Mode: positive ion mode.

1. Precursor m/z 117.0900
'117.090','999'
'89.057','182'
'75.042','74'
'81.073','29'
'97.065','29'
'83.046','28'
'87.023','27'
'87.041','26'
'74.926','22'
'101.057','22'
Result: Precursor loses C3H6 to 75.042. Formula: undetermined. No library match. RT = 3.3 min

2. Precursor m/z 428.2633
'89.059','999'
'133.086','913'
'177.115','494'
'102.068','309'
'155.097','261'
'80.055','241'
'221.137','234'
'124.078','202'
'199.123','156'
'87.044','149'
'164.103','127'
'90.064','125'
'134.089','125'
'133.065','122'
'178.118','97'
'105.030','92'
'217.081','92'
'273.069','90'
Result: Ion formula probably C22H38NO7+. A better scan would help confirm this. RT = 3.2 min.
Fragment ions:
- 87.044 = C4H7O2+
- 89.059 = C4H9O2+
- 133.065 = C9H9O+
- 133.086 = C6H13O3+
- 177.115 = C11H15NO+•

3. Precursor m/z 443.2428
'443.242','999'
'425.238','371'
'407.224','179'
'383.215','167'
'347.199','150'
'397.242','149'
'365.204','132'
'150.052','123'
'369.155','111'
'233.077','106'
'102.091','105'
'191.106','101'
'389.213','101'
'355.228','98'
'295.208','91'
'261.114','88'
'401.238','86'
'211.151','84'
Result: Composition C26H35O6+; not identified further. RT = 3.0 min

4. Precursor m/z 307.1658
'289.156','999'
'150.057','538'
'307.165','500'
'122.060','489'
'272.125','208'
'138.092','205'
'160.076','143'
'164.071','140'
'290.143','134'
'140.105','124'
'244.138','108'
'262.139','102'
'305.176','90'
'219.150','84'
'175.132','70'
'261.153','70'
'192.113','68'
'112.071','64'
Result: Ion formula probably C16H23N2O4+. A better scan would help confirm this. RT = 3.2 min

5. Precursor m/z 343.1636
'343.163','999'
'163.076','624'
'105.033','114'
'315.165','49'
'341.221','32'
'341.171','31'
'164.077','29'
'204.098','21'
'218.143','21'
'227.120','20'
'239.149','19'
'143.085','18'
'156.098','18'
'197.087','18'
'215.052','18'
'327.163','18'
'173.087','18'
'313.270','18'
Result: Ion formula probably C17H24N2NaO4+. A better scan would help confirm this. RT = 3.3 min.
Fragment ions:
- 105.033 = C7H5O+
- 163.076 = C10H11O2+
- 343.163 = precursor

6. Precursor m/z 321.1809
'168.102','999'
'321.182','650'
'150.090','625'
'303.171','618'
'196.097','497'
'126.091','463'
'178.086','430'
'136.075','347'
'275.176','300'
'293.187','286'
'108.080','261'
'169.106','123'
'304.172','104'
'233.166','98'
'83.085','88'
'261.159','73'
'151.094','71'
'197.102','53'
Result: Small ions: 168.102 C9H14NO2+, 136.075 C8H10NO+, 126.091 C7H12NO+. Formula: undetermined. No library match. RT = 3.3 min

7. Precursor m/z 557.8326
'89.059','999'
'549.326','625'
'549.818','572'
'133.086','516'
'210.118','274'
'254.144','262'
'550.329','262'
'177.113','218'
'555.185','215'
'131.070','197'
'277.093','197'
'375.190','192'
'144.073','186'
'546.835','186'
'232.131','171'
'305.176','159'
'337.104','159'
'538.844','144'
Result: Small ions: 133.086 C6H13O3+, 131.070 C6H11O3+. Formula: undetermined. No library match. RT = 3.4 min

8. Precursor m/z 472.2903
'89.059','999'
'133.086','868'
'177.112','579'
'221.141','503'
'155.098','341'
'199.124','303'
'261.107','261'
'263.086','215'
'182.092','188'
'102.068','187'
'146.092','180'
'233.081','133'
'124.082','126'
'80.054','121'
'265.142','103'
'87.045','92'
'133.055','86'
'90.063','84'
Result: Ion formula probably C24H42NO8+. A better scan would help confirm this. RT = 3.2 min.
Fragment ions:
- 89.059 = C4H9O2+
- 133.086 = C6H13O3+
- 177.112 = C8H17O4+
- 182.092 = C10H14O3+•
- 221.141 = C13H19NO2+•
- 233.081 = C13H13O4+
- 265.142 = C15H21O4+

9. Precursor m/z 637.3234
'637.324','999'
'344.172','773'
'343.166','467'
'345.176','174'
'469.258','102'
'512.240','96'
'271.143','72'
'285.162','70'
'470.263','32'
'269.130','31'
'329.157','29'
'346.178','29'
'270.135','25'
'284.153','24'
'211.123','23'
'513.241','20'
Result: Ion formula probably C34H45N4O8+. This ion alone may not settle the call. RT = 3.2 min.
Fragment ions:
- 271.143 = C16H19N2O2+
- 343.166 = C22H21N3O+•
- 344.172 = C19H24N2O4+•
- 512.240 = C32H34NO5+
- 637.324 = precursor

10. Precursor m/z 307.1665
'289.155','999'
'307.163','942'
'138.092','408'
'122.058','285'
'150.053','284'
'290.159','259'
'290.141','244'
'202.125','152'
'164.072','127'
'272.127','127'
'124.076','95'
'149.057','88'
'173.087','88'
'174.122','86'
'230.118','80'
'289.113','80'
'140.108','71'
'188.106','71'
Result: Precursor loses H2O to 289.155. Small ions: 124.076 C7H10NO+. Formula: undetermined. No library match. RT = 3.2 min

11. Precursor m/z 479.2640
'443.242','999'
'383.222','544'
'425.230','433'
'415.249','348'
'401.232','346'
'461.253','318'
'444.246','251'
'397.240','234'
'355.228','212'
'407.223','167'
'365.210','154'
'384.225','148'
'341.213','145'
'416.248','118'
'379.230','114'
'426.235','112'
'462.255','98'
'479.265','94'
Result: C26H39O8+; most likely C26H38O8 as [M+H]+. No structure assigned. RT = 3.1 min.
Fragment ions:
- 365.210 = C24H29O3+
- 383.222 = C24H31O4+ loss of C2H8O4
- 401.232 = C24H33O5+ loss of C2H6O3
- 425.230 = C26H33O5+ loss of 3 H2O
- 443.242 = C26H35O6+ loss of 2 H2O
- 461.253 = C26H37O7+ loss of H2O
- 479.265 = precursor

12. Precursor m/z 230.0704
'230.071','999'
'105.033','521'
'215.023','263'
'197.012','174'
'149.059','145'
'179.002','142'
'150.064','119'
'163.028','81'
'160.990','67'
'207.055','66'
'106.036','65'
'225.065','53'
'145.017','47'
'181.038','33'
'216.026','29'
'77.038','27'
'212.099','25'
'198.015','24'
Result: Small ions: 77.038 C6H5+. Formula: undetermined. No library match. RT = 3.1 min

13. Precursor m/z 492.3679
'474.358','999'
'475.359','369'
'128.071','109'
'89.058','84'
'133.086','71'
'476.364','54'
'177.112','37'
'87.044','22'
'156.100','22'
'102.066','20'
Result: C29H50NO5+; most likely C29H49NO5 as [M+H]+. No structure assigned. RT = 3.3 min

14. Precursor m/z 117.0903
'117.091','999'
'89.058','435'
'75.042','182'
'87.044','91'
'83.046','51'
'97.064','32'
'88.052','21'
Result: Precursor loses C2H4 to 89.058. Small ions: 87.044 C4H7O2+. Formula: undetermined. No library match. RT = 3.3 min

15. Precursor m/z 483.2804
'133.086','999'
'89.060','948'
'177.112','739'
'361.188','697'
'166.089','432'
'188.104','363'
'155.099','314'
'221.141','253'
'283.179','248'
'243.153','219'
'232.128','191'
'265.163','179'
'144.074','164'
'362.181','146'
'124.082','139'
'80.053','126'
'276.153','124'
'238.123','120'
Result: Small ions: 89.060 C4H9O2+. Formula: undetermined. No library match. RT = 3.3 min

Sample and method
Source: Homo sapiens
Mass spectrometer: maXis
Run details: material: feces
Title: Danone fermentation study
